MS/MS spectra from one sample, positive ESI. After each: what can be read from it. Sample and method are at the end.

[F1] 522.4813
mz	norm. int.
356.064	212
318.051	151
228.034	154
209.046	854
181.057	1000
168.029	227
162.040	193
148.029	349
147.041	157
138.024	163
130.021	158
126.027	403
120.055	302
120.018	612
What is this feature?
Low-mass fragments fit 120.055 C6H6N3+. Retention time: 32 s.

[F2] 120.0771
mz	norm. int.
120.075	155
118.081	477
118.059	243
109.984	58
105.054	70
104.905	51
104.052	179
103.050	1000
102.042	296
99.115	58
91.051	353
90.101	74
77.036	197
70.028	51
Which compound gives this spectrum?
Precursor loses NH3 to 103.050. Low-mass fragments fit 103.050 C3H7N2O2+. Retention time: 34 s.

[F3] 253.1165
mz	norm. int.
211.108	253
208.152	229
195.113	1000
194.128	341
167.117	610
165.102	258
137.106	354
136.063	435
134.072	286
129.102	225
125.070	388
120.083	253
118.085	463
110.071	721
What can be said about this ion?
Best ion formula, uncertain: C10H18N2NaO4+. Another ion of the same compound would help confirm this. Retention time: 36 s.

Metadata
The study covers: Staphylococcus aureus, Staphylococcus haemolyticus, Acinetobacter pittii, Pantoea conspicua
Instrument: maXis
Extract: 50% methanol
Material: bacterial isolate extract
Method: C18 reversed phase, positive mode, maXis Impact
Data set: Metabolome vs Metagenome Project
Keywords: Bacteria, ISS
